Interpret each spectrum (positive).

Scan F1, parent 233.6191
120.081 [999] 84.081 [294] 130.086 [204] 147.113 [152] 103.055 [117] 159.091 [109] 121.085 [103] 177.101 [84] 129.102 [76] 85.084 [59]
Not annotated. Observed at 0.6 min.

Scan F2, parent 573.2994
147.077 [999](C5H11N2O3+) 186.089 [534] 297.120 [270](C12H17N4O5+) 169.063 [262] 260.162 [249](C12H18N7+) 382.210 [234](C17H28N5O5+ loss of C6H13N3O4) 254.150 [223](C12H20N3O3+) 388.222 [209] 427.231 [197](C18H31N6O6+ loss of C5H10N2O3) 130.051 [189](C5H8NO3+)
Tentatively CCC(C)C(NC(=O)CNC(=O)C(N)CCC(N)=O)C(=O)NC(C)C(=O)NCC(=O)NC(CCC(N)=O)C(=O)O or a related isomer (C23H40N8O9, [M+H]+). Class: Polypeptides. Confidence 0.51. Observed at 0.9 min.

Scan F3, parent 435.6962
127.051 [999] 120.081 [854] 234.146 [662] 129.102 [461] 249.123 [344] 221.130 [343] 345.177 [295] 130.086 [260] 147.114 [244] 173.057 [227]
By mass alone: 129.102 C6H13N2O+, 127.051 C5H7N2O2+, 120.081 C8H10N+. Observed at 1.0 min.

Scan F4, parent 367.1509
188.071 [999](C11H10NO2+ loss of C6H13NO5) 146.061 [669](C9H8NO+) 229.099 [412] 130.066 [360](C9H8N+ indolylmethyl (quinolinium)) 156.081 [354](C11H10N+) 144.081 [323](C10H10N+) 332.114 [195](C17H18NO6+ loss of H2O + NH3) 132.082 [168](C9H10N+) 168.080 [161](C12H10N+ loss of C5H13NO7) 183.093 [146](C12H11N2+ loss of C5H12O7)
Likely 1-beta-D-Glucopyranosyl-L-tryptophan, NC(Cc1cn(C2OC(CO)C(O)C(O)C2O)c2ccccc12)C(=O)O (C17H22N2O7, [M+H]+). Class: Nucleoside and nucleotide analogues. Confidence 0.71. Observed at 1.0 min.
Possible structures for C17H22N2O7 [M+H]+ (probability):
- 71% 1-beta-D-Glucopyranosyl-L-tryptophan, NC(Cc1cn(C2OC(CO)C(O)C(O)C2O)c2ccccc12)C(=O)O
- 9% Tryptophan 2-C-mannoside, NC(Cc1c(C2OC(CO)C(O)C(O)C2O)[nH]c2ccccc12)C(=O)O
- 20% none of these

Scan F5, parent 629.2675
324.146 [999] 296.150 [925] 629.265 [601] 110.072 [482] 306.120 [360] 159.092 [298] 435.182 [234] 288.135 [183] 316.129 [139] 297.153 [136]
Formula candidates: C27H41N4O13+, score 0.10. By mass alone: 159.092 C10H11N2+, 110.072 C5H8N3+. Observed at 1.2 min.

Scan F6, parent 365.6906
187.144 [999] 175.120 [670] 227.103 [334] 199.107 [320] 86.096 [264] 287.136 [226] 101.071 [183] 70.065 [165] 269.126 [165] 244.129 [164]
By mass alone: 101.071 C4H9N2O+, 70.065 C4H8N+. Observed at 1.7 min.

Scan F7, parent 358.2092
155.082 [999](C7H11N2O2+) 70.066 [883](C4H8N+) 158.094 [699](C6H12N3O2+) 175.120 [662](C6H15N4O2+ loss of C9H13NO3) 129.103 [647](C6H13N2O+) 86.097 [563](C5H12N+) 127.087 [473](C6H11N2O+) 245.126 [423] 116.071 [360](C5H10NO2+) 332.155 [315]
Ion formula probably C15H28N5O5+. Confidence 0.54. Observed at 2.8 min.

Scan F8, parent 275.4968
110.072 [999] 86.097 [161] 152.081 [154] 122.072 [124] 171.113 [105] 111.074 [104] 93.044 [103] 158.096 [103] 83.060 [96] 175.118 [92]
No confident match or formula. Observed at 3.0 min.

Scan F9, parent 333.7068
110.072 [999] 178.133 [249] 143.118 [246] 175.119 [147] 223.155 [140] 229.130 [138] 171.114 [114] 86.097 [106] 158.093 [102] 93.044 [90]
By mass alone: 110.072 C5H8N3+, 93.044 C5H5N2+, 86.097 C5H12N+. Observed at 3.0 min.

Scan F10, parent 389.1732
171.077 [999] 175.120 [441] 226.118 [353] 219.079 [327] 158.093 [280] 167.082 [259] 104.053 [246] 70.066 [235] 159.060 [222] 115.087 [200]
By mass alone: 171.077 C7H11N2O3+, 167.082 C8H11N2O2+, 158.093 C6H12N3O2+, 115.087 C5H11N2O+, 70.066 C4H8N+. Observed at 3.1 min.

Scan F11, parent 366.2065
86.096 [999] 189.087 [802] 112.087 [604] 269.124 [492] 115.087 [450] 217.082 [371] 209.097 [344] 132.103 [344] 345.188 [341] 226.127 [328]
By mass alone: 115.087 C5H11N2O+, 112.087 C5H10N3+, 86.096 C5H12N+. Observed at 3.3 min.

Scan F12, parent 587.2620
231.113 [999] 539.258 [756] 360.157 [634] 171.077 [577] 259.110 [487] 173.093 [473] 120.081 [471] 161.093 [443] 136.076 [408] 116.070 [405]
Losses from the precursor: CH4S to 539.258. By mass alone: 171.077 C7H11N2O3+, 161.093 C6H13N2O3+, 136.076 C8H10NO+, 120.081 C8H10N+, 116.070 C5H10NO2+. Observed at 3.5 min.

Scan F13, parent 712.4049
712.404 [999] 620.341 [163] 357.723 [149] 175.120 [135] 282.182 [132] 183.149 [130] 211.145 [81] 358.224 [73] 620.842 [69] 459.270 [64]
Unassigned. Observed at 3.7 min.

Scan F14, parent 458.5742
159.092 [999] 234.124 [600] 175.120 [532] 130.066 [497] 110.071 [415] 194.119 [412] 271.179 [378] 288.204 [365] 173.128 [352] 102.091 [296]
By mass alone: 159.092 C10H11N2+, 130.066 C9H8N+, 110.071 C5H8N3+. Observed at 3.9 min.

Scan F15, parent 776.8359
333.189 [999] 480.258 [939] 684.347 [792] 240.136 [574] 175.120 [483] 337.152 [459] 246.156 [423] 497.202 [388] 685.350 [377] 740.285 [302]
Unassigned. Observed at 4.0 min.

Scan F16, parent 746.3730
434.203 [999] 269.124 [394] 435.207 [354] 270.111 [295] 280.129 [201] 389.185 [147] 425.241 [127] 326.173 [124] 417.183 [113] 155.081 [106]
By mass alone: 155.081 C7H11N2O2+. Observed at 4.1 min.

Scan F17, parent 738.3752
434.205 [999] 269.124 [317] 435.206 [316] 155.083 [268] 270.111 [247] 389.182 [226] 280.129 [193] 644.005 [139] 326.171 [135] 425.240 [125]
Unassigned. Observed at 4.2 min.

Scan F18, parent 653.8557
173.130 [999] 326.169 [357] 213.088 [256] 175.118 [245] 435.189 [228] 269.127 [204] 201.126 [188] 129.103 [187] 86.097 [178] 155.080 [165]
By mass alone: 129.103 C6H13N2O+, 86.097 C5H12N+. Observed at 4.3 min.

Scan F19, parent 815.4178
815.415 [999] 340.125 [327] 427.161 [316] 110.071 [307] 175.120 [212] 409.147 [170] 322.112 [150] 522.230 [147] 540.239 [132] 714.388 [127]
By mass alone: 110.071 C5H8N3+. Observed at 4.5 min.

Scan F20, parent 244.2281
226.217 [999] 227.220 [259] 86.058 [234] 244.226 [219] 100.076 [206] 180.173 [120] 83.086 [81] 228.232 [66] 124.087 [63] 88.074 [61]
Formula candidates: C14H30NO2+, score 0.89. If right, neutral C14H29NO2, [M+H]+. Under C14H30NO2+: peaks explained: 226.217 C14H28NO+, 100.076 C5H10NO+, 83.086 C6H11+. Losses from the precursor: H2O to 226.217. Observed at 5.1 min.

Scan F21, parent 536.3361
184.074 [999](C5H15NO4P+) 104.106 [221] 518.324 [126](C26H49NO7P+ loss of H2O) 519.330 [58] 125.000 [53](C2H6O4P+) 185.075 [34] 500.318 [31] 95.086 [27] 86.098 [23]
A weak lead: LPC 18:2;O, C26H50NO8P, [M+H]+. Confidence 0.94. Observed at 5.8 min.

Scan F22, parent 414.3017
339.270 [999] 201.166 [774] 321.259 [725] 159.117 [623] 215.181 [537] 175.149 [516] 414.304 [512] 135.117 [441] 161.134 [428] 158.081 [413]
Losses from the precursor: C2H5NO2 to 339.270. By mass alone: 158.081 C7H12NO3+, 135.117 C10H15+. Observed at 5.8 min.

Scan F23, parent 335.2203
335.221 [999](precursor) 133.065 [167](C9H9O+) 105.068 [156] 143.084 [114] 117.070 [110](C9H9+) 149.095 [104](C8H14NaO+ loss of C10H18O3) 93.069 [86] 131.084 [84] 97.065 [76](C6H9O+) 157.102 [76](C12H13+ loss of C6H19NaO4)
Ion formula probably C18H32NaO4+. Confidence 0.51. Observed at 6.4 min.

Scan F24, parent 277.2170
93.070 [999](C7H9+ loss of C11H20O2) 79.055 [620](C6H7+ loss of C12H22O2) 91.054 [455](C7H7+ loss of C11H22O2) 107.087 [424](C8H11+ loss of C10H18O2) 135.118 [334](C10H15+ loss of C8H14O2) 95.086 [222](C7H11+ loss of C11H18O2) 105.070 [205](C8H9+ loss of C10H20O2) 121.102 [197](C9H13+ loss of C9H16O2) 109.101 [146](C8H13+ loss of C10H16O2) 77.039 [139](C6H5+)
A weak lead: FA 18:3;O, C18H30O3, [M+H-H2O]+. Confidence 0.69. Observed at 6.7 min.

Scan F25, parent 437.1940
437.193 [999](precursor) 303.121 [169](C15H20NaO5+ loss of C9H10O) 367.188 [61](C21H28NaO4+ loss of C3H2O2) 359.195 [60] 333.172 [55] 98.987 [45] 119.085 [44](C9H11+)
Ion formula probably C24H30NaO6+. Confidence 0.83. Observed at 6.8 min.
Possible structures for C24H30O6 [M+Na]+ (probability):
- 27% Dimethyldibenzylidene sorbitol, Cc1ccc(C2OC3COC(c4ccc(C)c(C)c4)OC3C(C(O)CO)O2)cc1C
- 10% CCc1ccc(C2OC3COC(c4ccc(CC)cc4)OC3C(C(O)CO)O2)cc1
- 5% Cc1ccc(C2OC3COC(c4ccc(C)cc4C)OC3C(C(O)CO)O2)c(C)c1
- 3% Cc1cc(C)cc(C2OC3COC(c4cc(C)cc(C)c4)OC3C(C(O)CO)O2)c1
- 55% none of these

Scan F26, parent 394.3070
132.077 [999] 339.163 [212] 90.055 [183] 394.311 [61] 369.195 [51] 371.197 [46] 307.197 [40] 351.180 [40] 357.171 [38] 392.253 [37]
Formula candidates: C22H40N3O3+, score 0.16. By mass alone: 90.055 C3H8NO2+. Observed at 6.9 min.

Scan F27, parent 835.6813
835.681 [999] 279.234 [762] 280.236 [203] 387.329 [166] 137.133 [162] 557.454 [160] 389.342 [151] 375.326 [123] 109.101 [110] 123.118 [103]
Ion formula probably C54H91O6+. Observed at 7.0 min.

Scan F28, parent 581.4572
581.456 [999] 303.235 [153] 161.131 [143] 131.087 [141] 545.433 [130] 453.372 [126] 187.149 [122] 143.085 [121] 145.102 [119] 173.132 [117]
Ion formula probably C38H61O4+. Observed at 7.1 min.

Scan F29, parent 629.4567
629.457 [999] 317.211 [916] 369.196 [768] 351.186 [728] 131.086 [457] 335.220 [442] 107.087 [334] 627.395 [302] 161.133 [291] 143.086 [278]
By mass alone: 161.133 C12H17+, 143.086 C11H11+, 131.086 C10H11+. Observed at 7.2 min.

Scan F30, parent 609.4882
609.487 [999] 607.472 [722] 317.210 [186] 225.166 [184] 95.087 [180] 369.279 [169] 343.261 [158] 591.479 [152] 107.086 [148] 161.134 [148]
Ion formula probably C40H65O4+. Observed at 7.4 min.

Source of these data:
Organism: Homo sapiens
Acquired on: maXis
Study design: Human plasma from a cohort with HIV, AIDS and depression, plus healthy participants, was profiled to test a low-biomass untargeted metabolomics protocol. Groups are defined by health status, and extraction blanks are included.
Extract: ethanol-water (9:1)
Rerun: yes
Material: blood plasma
Clinical group: healthy
Method: C18 reverse phase, positive ESI, Bruker maXis Impact HD
Study: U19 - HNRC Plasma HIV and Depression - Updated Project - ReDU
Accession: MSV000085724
